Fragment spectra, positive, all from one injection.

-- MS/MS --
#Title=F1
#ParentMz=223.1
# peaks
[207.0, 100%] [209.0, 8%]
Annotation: Likely siloxane background ion. A better scan would help confirm this. Eluted at 27.3 min. Energy setting: 35.

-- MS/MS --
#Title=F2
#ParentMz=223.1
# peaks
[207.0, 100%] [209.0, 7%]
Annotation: Likely siloxane background ion. A better scan would help confirm this. The spectrum may be mixed. Eluted at 27.3 min. Energy setting: 35.

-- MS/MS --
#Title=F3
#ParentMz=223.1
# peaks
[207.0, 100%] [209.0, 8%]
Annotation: Likely siloxane background ion. A better scan would help confirm this. Eluted at 27.3 min. Energy setting: 35.

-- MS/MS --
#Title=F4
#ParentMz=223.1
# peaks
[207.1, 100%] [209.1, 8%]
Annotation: Likely siloxane background ion. A better scan would help confirm this. Eluted at 27.3 min. Energy setting: 35.

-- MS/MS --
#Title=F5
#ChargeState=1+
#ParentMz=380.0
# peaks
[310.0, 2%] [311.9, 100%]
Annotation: Likely inorganic or metal-containing ion. A better scan would help confirm this. Eluted at 27.4 min. Energy setting: 35.

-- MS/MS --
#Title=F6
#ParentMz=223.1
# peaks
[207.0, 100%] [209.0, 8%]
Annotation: Likely siloxane background ion. A better scan would help confirm this. Eluted at 27.2 min. Energy setting: 35.

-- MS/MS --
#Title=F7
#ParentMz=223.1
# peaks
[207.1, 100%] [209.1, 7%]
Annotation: Likely siloxane background ion. A better scan would help confirm this. Eluted at 27.2 min. Energy setting: 35.

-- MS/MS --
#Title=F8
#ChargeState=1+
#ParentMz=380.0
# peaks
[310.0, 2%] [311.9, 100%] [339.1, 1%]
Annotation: Likely inorganic or metal-containing ion. A better scan would help confirm this. Eluted at 27.3 min. Energy setting: 35.

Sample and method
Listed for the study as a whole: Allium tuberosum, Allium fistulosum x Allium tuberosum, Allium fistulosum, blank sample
Mass spectrometer: LTQ-FT (Thermo Fisher Scientific)
Sample metadata: tissue: leaf; organism: Allium tuberosum; cultivar: Kinumidori
Data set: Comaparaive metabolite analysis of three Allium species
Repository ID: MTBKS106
